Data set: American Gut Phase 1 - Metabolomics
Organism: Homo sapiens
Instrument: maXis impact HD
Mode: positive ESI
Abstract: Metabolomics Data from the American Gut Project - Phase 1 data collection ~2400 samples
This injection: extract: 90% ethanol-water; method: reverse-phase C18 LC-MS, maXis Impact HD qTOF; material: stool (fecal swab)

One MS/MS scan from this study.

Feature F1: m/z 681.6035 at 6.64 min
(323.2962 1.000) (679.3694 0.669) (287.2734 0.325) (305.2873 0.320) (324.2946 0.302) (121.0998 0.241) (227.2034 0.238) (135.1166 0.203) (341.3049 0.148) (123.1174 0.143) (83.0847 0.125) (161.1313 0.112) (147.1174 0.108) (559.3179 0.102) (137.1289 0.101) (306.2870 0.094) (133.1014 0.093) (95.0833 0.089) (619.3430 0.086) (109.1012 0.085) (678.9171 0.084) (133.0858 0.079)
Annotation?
Best ion formula, uncertain: C42H81O6+.
